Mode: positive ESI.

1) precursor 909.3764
TOP, 60-100%: 299.1396 [C17H19N2O3+], 461.1921
MID, 5-25%: 300.1423, 462.1974, 291.1182, 467.1552, 443.1800, 439.3543 [C25H47N2O4+]
LOW, 0-5%: 301.1476, 191.1796, 440.3661, 251.1263, 610.2797, 585.2667, 292.1307, 623.2365, 586.2607, 468.1562
Which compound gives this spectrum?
Tentatively C=CC1=C(C)C(=Cc2[nH]c(Cc3[nH]c(C=C4NC(=O)C(C)=C4C=C)c(C)c3CCC(=O)OC3OC(CO)C(O)C(O)C3O)c(CCC(=O)OC3OC(CO)C(O)C(O)C3O)c2C)NC1=O or a related isomer (C45H56N4O16, [M+H]+). Confidence 0.54. RT 4.9 min.
Chance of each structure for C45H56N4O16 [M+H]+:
  C=CC1=C(C)C(=Cc2[nH]c(Cc3[nH]c(C=C4NC(=O)C(C)=C4C=C)c(C)c3CCC(=O)OC3OC(CO)C(O)C(O)C3O)c(CCC(=O)OC3OC(CO)C(O)C(O)C3O)c2C)NC1=O (0.54)
  C=CC1=C(C)C(=Cc2[nH]c(Cc3c(CCC(=O)OC4OC(CO)C(O)C(O)C4O)c(C)c(C=C4NC(=O)C(C)=C4C=C)n3C3OC(CO)C(O)C(O)C3O)c(CCC(=O)O)c2C)NC1=O (in silico) (0.03)
  other (0.43)

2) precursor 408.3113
TOP, 60-100%: 337.2529 [C24H33O+ (loss of H9NO3)], 354.2799 [C24H36NO+ (loss of 3 H2O)], 209.1191 [C15H15N+•]
HIGH, 25-60%: 319.2426 [C24H31+ (loss of H11NO4)], 199.1487 [C15H19+], 213.1657, 227.1441
MID, 5-25%: 338.2542, 355.2782, 100.0760 [C5H10NO+], 159.1171 [C12H15+], 183.1174 [C14H15+], 367.1411, 211.1465, 185.1309, 147.1172 [C11H15+], 320.2446, 229.1571
Annotation?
C24H42NO4+; most likely C24H41NO4 as [M+H]+. No structure assigned. Confidence 0.88. RT 5.0 min.
Chance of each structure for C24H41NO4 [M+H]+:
  CC(CCC(N)=O)C1CCC2C3C(O)CC4CC(O)CCC4(C)C3CC(O)C12C (0.45)
  CC(CCC(=O)O)C1CCC2C3C(O)CC4CC(N)CCC4(C)C3CC(O)C12C (0.05)
  other (0.50)

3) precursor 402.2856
TOP, 60-100%: 402.2847 [C21H40NO6+ (precursor)]
HIGH, 25-60%: 155.1429 [C10H19O+], 181.1589 [C12H21O+], 95.0857 [C7H11+], 137.1321 [C10H17+], 163.1479 [C12H19+], 199.1691 [C12H23O2+], 81.0705 [C6H9+]
MID, 5-25%: 121.1014 [C9H13+], 144.1021 [C7H14NO2+], 107.0863 [C8H11+], 85.0290 [C4H5O2+], 241.1806 [C14H25O3+ (loss of C7H15NO3)], 164.1511, 325.2036, 182.1616, 93.0686, 79.0554
Annotation?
C21H40NO6+; most likely C21H39NO6 as [M+H]+. No structure assigned. Confidence 0.89. RT 4.7 min.

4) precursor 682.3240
TOP, 60-100%: 520.2712 [C26H43NNaO6S+ (loss of C6H10O5)], 682.3235 [C32H53NNaO11S+ (precursor)]
HIGH, 25-60%: 557.3084 [C30H46NaO8+ (loss of C2H7NO3S)], 148.0040 [C2H7NNaO3S+], 521.2742, 502.2611 [C26H41NNaO5S+ (loss of C6H12O6)]
MID, 5-25%: 558.3158 [C30H47NaO8+•], 484.2503, 462.2669, 395.2572 [C24H36NaO3+], 503.2625, 522.2705, 463.2727 [C23H43O7S+]
LOW, 0-5%: 464.2720, 337.2564 [C21H37OS+], 485.2544, 203.0539, 504.2667
Which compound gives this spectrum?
C32H53NNaO11S+; most likely C32H53NO11S as [M+Na]+. No structure assigned. Likely class: Steroids and steroid derivatives. Confidence 0.89. RT 4.7 min.
Chance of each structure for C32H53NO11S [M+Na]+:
  CC(CCC(=O)NCCS(=O)(=O)O)C1CCC2C3C(=O)CC4CC(OC5OC(CO)C(O)C(O)C5O)CCC4(C)C3CCC12C (in silico) (0.14)
  CC(CCC(=O)NCCS(=O)(=O)O)C1CCC2C3C(OC4OC(CO)C(O)C(O)C4O)CC4CC(=O)CCC4(C)C3CCC12C (in silico) (0.04)
  other (0.82)

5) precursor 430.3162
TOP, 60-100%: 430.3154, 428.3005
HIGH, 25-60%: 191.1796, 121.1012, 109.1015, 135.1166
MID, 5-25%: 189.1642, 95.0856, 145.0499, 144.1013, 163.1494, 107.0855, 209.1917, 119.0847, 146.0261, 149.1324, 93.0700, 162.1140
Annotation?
Ranked ion formulas (unconfirmed): C23H44NO6+ (73% of fragment height). Under C23H44NO6+: assigned ions: 191.1796 C14H23+, 189.1642 C14H21+, 149.1324 C11H17+, 145.0499 C6H9O4+, 144.1013 C7H14NO2+, 135.1166 C10H15+, 121.1012 C9H13+, 119.0847 C9H11+, 109.1015 C8H13+, 107.0855 C8H11+, 95.0856 C7H11+, 93.0700 C7H9+. RT 4.7 min.

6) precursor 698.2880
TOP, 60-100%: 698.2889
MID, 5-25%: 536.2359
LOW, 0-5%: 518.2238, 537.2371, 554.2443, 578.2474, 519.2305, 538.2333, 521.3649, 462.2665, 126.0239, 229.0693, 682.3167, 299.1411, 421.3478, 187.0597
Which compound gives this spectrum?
Losses from the precursor: C6H10O5 to 536.2359, C6H12O6 to 518.2238. RT 4.7 min.

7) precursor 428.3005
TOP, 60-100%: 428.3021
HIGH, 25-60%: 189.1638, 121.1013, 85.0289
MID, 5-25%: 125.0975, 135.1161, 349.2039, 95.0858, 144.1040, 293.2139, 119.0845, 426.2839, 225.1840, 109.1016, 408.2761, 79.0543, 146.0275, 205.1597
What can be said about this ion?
Ion formula probably C23H42NO6+. RT 4.8 min.

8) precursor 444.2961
TOP, 60-100%: 444.2946 [C23H42NO7+ (precursor)]
HIGH, 25-60%: 227.0916 [C11H15O5+], 127.1123 [C8H15O+]
MID, 5-25%: 125.0604 [C7H9O2+], 145.1216 [C8H17O2+], 85.0286 [C4H5O2+], 97.0654 [C6H9O+], 109.1008 [C8H13+], 144.1034, 228.0909, 143.0698 [C7H11O3+], 209.1148
LOW, 0-5%: 367.2060, 177.1645 [C13H21+], 128.1181, 265.1840, 197.0816 [C10H13O4+], 223.1743
Which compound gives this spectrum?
Ion formula probably C23H42NO7+. Confidence 0.77. RT 4.8 min.

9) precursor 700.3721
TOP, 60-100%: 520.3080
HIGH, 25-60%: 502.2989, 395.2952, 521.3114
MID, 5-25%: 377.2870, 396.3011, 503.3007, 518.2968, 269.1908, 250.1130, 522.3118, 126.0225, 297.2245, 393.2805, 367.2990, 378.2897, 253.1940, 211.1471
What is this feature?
Ranked ion formulas (unconfirmed): C42H49F3N3O3+ (100% of fragment height). Top candidate: [M+H]+ of C42H48F3N3O3. Under C42H49F3N3O3+: main product ions: 367.2990 C26H39O+, 297.2245 C15H31F2O3+. RT 5.0 min.

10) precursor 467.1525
TOP, 60-100%: 291.1198 [C14H20NaO5+ (loss of C6H8O6)]
HIGH, 25-60%: 337.2523, 412.2838
MID, 5-25%: 292.1229, 319.2413, 126.0213, 227.1414 [C14H20NaO+], 227.1802 [C17H23+], 149.1335 [C11H17+], 213.1642 [C16H21+], 413.2860, 209.1167 [C12H17O3+], 163.1468, 161.1304, 135.1163 [C10H15+], 145.1015 [C11H13+], 173.1342, 157.1037
What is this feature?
C20H28NaO11+; most likely C20H28O11 as [M+Na]+. No structure assigned. Confidence 0.80. RT 4.9 min.
Chance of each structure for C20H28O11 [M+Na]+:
  CC12CCC(C(=O)OC3OC(C(=O)O)C(O)C(O)C3O)C(CCC(=O)O)C1CCC2=O (0.23)
  other (0.77)

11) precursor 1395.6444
TOP, 60-100%: 289.0924
HIGH, 25-60%: 229.0706
MID, 5-25%: 169.0497, 439.3581, 457.3664, 127.0391 [C6H7O3+], 290.0953, 187.0594 [C8H11O5+], 421.3470, 163.0602, 211.0602, 462.2691, 230.0730, 103.0389 [C4H7O3+], 682.3233, 440.3616
LOW, 0-5%: 458.3729, 141.0183 [C6H5O4+]
Best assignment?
Ion formula probably C70H95N10O16S2+. This ion alone may not settle the call. Confidence 0.62. RT 4.7 min.

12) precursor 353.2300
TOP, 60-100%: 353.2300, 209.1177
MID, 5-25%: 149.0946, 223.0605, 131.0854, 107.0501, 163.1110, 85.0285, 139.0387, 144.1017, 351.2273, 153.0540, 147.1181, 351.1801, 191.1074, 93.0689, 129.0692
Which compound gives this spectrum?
Ion formula probably C18H34NaO5+. This scan alone may not settle the call. RT 4.9 min.

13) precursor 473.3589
TOP, 60-100%: 473.3603 [C25H49N2O6+ (precursor)], 312.2525 [C18H34NO3+ (loss of C7H15NO3)]
HIGH, 25-60%: 85.0293 [C4H5O2+], 294.2439 [C18H32NO2+ (loss of C7H17NO4)], 313.2552, 144.1024 [C7H14NO2+]
MID, 5-25%: 396.2738 [C22H38NO5+ (loss of C3H11NO)], 287.2227 [C16H31O4+ (loss of C9H18N2O2)], 135.1159, 299.1426, 414.2845 [C22H40NO6+ (loss of C3H9N)], 81.0707 [C6H9+], 355.0984, 352.2807, 223.2030, 295.2485, 205.1978, 325.2299
What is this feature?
C25H49N2O6+; most likely C25H48N2O6 as [M+H]+. No structure assigned. Confidence 0.81. RT 4.8 min.
Chance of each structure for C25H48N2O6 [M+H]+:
  C[N+](C)(C)CC(CC(=O)[O-])OC(=O)CCCCCCCCCCCCCCC(=O)NCCO (in silico) (0.16)
  other (0.84)

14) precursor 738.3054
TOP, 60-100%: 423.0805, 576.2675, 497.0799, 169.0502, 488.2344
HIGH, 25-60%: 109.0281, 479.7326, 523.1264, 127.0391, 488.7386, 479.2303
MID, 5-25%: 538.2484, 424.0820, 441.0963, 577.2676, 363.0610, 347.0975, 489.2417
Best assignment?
Low-mass fragments fit 127.0391 C6H7O3+. RT 5.0 min.

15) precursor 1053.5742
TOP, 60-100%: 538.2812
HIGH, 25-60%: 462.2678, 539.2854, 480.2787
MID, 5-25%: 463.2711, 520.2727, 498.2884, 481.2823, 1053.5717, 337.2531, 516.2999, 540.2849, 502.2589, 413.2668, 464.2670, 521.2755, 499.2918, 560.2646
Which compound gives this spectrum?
The ion is C52H90N2NaO14S2+. Some main peaks are unassigned, so the spectrum may be mixed. RT 4.7 min.

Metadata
Source: Acinonyx jubatus
Instrument: maXis
Study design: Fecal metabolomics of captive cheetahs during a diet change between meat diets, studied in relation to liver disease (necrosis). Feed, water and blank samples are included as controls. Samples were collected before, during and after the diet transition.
Treatment: original diet (Special Beef)
Method: C18 positive ESI maXis
Material: feces
Health: healthy
Study: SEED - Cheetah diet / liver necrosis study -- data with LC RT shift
